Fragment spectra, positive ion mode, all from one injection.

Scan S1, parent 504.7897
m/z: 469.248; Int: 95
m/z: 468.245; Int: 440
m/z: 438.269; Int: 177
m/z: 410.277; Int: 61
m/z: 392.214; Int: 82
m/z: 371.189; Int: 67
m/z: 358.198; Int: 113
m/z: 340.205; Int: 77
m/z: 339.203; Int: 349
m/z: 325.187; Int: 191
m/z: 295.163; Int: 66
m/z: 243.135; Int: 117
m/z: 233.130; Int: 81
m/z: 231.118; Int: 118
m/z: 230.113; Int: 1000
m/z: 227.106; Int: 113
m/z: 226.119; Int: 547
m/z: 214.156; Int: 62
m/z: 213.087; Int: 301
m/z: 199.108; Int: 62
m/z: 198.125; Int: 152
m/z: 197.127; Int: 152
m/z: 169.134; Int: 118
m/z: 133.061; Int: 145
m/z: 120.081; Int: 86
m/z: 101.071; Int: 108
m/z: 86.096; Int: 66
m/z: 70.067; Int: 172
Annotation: Low-mass fragments fit 120.081 C8H10N+, 101.071 C4H9N2O+, 86.096 C5H12N+. Formula: undetermined. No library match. Retention time: 4.1 min.

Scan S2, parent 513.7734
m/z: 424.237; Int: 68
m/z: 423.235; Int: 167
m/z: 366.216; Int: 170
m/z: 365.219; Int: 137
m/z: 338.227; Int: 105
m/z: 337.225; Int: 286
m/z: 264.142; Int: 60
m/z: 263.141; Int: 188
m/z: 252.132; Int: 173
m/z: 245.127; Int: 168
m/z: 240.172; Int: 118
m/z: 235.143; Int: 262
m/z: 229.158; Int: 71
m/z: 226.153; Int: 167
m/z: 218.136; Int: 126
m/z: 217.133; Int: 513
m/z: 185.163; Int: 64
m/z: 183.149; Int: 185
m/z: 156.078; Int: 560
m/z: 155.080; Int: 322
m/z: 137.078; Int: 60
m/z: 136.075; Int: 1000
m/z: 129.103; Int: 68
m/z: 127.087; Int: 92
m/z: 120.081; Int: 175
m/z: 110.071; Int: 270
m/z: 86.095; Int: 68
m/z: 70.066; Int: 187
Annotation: Low-mass fragments fit 127.087 C6H11N2O+, 120.081 C8H10N+, 110.071 C5H8N3+. Often a marker: 120.081 (phenylalanine immonium), 110.071 (histidine immonium); isomers are possible. Formula: undetermined. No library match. Retention time: 4.0 min.

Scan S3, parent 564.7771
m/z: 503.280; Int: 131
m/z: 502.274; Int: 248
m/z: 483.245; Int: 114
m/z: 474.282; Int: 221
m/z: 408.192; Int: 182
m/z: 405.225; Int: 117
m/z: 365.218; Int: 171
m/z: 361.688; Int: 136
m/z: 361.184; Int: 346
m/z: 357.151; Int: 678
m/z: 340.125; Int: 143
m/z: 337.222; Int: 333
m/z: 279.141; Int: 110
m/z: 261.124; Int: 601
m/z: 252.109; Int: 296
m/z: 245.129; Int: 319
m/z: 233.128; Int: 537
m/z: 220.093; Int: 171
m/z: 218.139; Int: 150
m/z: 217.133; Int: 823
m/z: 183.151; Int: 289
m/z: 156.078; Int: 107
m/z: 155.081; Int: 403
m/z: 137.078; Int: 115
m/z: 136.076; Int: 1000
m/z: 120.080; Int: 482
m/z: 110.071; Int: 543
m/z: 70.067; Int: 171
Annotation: Low-mass fragments fit 136.076 C8H10NO+, 120.080 C8H10N+, 110.071 C5H8N3+. Often a marker: 136.076 (tyrosine immonium), 120.080 (phenylalanine immonium), 110.071 (histidine immonium); isomers are possible. Formula: undetermined. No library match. Retention time: 3.8 min.

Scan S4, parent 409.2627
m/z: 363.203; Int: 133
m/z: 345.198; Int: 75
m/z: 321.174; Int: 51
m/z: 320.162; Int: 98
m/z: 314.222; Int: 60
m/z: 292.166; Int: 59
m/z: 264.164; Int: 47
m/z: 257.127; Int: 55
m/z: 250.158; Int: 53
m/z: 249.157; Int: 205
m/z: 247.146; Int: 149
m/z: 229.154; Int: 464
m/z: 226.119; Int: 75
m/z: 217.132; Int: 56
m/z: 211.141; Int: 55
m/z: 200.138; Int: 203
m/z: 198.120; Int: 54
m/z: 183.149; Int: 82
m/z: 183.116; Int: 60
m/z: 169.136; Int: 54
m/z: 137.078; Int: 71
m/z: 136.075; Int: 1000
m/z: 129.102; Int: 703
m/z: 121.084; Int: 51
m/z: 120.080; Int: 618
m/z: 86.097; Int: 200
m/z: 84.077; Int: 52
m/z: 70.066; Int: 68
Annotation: Low-mass fragments fit 136.075 C8H10NO+, 129.102 C6H13N2O+, 120.080 C8H10N+, 86.097 C5H12N+. Often a marker: 136.075 (tyrosine immonium), 120.080 (phenylalanine immonium), 86.097 (leucine or isoleucine immonium); isomers are possible. Formula: undetermined. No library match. Retention time: 3.9 min.

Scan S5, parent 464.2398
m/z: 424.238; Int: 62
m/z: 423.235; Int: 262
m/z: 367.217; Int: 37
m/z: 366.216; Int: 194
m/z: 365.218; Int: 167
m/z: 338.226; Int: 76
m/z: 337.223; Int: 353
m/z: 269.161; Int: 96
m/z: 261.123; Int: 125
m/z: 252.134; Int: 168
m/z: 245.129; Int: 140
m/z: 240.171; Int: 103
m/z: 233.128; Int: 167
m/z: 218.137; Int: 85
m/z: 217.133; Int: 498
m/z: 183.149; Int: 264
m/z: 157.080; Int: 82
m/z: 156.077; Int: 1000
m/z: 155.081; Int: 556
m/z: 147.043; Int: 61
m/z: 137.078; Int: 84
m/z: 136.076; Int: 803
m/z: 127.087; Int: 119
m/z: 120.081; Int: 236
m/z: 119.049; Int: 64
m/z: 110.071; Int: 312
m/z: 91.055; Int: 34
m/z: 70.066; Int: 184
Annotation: Low-mass fragments fit 156.077 C6H10N3O2+, 155.081 C7H11N2O2+, 136.076 C8H10NO+, 127.087 C6H11N2O+, 120.081 C8H10N+, 110.071 C5H8N3+. Often a marker: 136.076 (tyrosine immonium), 120.081 (phenylalanine immonium), 110.071 (histidine immonium); isomers are possible. Formula: undetermined. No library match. Retention time: 3.9 min.

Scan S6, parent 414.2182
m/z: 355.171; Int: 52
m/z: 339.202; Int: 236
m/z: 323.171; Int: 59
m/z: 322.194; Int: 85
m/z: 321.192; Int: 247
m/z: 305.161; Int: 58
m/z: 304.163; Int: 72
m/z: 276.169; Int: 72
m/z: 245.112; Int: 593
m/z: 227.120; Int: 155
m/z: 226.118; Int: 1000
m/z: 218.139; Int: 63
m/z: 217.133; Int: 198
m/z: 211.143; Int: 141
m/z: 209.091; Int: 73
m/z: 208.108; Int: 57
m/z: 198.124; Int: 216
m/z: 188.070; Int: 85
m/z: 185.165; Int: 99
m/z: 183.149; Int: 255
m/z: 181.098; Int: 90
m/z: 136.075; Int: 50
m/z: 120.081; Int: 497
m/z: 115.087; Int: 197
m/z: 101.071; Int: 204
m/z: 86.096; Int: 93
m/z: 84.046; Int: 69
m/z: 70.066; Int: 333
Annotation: Low-mass fragments fit 120.081 C8H10N+, 101.071 C4H9N2O+. Often a marker: 120.081 (phenylalanine immonium); isomers are possible. Formula: undetermined. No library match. Retention time: 3.9 min.

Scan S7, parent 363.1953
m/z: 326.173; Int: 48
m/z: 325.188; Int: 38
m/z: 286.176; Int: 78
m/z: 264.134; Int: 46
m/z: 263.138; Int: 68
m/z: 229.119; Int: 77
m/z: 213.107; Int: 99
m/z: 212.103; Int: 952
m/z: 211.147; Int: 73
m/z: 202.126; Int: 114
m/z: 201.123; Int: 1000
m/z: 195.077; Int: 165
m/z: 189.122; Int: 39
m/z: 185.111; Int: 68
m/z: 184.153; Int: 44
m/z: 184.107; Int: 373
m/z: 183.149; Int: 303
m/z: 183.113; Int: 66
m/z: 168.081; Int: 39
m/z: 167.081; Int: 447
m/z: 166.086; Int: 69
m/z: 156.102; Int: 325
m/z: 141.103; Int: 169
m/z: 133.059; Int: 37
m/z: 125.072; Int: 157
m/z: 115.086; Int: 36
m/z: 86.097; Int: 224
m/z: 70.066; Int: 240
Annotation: Low-mass fragments fit 156.102 C8H14NO2+. Formula: undetermined. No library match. Retention time: 3.8 min.

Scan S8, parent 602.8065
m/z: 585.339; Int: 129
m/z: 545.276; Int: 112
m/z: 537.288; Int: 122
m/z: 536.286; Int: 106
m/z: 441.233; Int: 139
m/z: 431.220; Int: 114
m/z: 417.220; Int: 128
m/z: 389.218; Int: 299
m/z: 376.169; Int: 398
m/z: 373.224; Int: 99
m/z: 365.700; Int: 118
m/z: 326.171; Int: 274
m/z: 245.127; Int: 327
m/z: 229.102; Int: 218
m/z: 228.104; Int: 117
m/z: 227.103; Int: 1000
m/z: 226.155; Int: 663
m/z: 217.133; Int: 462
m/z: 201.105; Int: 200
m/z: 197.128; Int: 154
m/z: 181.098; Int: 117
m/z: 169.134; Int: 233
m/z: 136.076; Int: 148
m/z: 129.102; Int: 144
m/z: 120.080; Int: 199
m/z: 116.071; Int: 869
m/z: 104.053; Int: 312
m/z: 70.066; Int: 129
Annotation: Low-mass fragments fit 169.134 C9H17N2O+, 136.076 C8H10NO+, 116.071 C5H10NO2+. Formula: undetermined. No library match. Retention time: 4.0 min.

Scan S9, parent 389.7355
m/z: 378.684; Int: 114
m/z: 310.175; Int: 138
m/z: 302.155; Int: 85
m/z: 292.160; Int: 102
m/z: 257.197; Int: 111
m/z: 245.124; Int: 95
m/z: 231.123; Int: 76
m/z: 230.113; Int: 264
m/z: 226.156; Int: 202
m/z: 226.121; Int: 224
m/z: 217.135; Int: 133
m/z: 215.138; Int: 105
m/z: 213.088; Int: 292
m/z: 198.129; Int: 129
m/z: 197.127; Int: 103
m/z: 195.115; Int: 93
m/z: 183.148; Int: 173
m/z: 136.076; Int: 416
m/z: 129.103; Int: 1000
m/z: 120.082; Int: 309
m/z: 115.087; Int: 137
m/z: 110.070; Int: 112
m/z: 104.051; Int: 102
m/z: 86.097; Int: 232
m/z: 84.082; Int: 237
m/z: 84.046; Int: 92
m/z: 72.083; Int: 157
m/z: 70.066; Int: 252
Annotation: Low-mass fragments fit 115.087 C5H11N2O+. Formula: undetermined. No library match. Retention time: 3.7 min.

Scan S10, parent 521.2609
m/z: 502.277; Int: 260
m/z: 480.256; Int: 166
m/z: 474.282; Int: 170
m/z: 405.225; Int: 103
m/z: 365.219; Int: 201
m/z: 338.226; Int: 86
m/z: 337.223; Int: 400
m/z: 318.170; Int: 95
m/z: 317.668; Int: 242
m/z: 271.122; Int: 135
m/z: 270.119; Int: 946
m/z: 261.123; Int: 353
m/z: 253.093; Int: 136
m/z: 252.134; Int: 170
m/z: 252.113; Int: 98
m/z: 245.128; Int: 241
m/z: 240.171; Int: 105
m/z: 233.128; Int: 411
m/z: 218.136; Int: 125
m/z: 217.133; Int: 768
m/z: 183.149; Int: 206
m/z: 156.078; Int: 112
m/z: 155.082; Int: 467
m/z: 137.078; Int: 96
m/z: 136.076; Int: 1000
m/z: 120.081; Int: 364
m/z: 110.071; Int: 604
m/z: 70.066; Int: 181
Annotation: Low-mass fragments fit 155.082 C7H11N2O2+, 136.076 C8H10NO+, 120.081 C8H10N+, 110.071 C5H8N3+. Often a marker: 136.076 (tyrosine immonium), 120.081 (phenylalanine immonium), 110.071 (histidine immonium); isomers are possible. Formula: undetermined. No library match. Retention time: 3.8 min.

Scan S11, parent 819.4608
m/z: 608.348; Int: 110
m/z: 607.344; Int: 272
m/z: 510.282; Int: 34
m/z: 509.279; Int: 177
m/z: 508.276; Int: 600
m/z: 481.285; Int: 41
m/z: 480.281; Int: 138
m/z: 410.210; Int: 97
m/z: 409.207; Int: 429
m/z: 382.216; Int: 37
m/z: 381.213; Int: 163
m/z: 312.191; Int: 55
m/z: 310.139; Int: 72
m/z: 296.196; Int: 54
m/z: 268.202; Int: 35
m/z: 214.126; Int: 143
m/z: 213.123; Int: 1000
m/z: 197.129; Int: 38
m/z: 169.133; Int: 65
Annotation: Tentative composition C39H63N8O11+. Confidence 0.51. Retention time: 4.0 min.
Annotated peaks: m/z 607.344 C29H47N6O8+; m/z 312.191 C15H26N3O4+; m/z 310.139 C14H20N3O5+; m/z 296.196 C15H26N3O3+; m/z 213.123 C10H17N2O3+; m/z 169.133 C9H17N2O+

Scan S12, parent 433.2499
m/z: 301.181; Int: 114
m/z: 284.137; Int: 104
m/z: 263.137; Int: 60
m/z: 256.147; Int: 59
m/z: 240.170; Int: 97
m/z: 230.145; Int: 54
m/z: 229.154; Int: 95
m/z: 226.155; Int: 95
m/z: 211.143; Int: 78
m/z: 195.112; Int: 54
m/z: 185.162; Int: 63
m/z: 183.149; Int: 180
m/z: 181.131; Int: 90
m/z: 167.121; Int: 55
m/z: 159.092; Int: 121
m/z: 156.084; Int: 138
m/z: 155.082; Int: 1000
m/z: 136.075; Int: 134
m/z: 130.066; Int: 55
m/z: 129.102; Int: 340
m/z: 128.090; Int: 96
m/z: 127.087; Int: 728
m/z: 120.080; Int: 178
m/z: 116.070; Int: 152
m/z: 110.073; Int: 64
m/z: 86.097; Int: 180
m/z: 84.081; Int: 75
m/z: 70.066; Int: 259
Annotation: Low-mass fragments fit 155.082 C7H11N2O2+, 129.102 C6H13N2O+, 127.087 C6H11N2O+, 120.080 C8H10N+, 116.070 C5H10NO2+, 70.066 C4H8N+. Often a marker: 120.080 (phenylalanine immonium), 70.066 (proline immonium); isomers are possible. Formula: undetermined. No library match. Retention time: 3.9 min.

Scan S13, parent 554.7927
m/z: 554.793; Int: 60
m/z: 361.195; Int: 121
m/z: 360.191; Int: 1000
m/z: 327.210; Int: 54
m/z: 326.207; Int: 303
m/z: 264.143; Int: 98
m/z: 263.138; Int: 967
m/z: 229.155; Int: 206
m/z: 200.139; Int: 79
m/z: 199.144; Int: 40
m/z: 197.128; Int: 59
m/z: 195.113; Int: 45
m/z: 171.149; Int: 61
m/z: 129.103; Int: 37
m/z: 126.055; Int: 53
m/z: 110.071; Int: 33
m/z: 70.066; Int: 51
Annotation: Low-mass fragments fit 171.149 C9H19N2O+, 126.055 C6H8NO2+. Formula: undetermined. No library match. Retention time: 4.0 min.

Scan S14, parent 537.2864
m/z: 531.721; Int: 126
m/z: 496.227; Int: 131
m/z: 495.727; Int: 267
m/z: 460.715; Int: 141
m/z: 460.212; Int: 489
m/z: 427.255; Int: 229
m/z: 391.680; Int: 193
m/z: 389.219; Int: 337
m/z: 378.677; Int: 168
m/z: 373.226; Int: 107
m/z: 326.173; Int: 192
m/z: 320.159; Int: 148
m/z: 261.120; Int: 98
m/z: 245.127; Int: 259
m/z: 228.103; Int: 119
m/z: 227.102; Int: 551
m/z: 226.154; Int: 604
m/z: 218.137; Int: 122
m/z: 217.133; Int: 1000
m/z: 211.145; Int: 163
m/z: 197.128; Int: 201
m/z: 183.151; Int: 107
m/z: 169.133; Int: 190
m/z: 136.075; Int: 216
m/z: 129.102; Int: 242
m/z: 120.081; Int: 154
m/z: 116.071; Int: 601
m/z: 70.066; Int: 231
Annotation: Low-mass fragments fit 136.075 C8H10NO+, 120.081 C8H10N+, 116.071 C5H10NO2+. Often a marker: 136.075 (tyrosine immonium), 120.081 (phenylalanine immonium); isomers are possible. Formula: undetermined. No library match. Retention time: 3.8 min.

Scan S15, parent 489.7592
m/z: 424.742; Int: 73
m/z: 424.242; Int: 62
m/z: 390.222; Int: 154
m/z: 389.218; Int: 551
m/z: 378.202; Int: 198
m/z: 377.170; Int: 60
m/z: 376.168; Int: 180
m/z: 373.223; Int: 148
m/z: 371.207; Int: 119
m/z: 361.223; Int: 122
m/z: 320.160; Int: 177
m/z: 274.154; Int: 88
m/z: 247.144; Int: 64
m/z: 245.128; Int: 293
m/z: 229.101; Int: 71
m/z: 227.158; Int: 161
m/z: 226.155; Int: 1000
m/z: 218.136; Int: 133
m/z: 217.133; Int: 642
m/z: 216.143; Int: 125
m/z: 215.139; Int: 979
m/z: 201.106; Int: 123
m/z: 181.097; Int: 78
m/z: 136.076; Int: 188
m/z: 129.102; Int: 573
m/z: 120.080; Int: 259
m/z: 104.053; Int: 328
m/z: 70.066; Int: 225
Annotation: Low-mass fragments fit 136.076 C8H10NO+, 129.102 C6H13N2O+, 120.080 C8H10N+. Often a marker: 136.076 (tyrosine immonium), 120.080 (phenylalanine immonium); isomers are possible. Formula: undetermined. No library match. Retention time: 4.0 min.

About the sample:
Source given for the study: food metagenome
Acquired on: maXis
Method: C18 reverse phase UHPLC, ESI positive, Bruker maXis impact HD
Material: Cheese_cow_hard
Extract: ethanol-water (19:1)
Setting: solid material, frozen
Project: GFOP - Food - Beverage - Data set 1
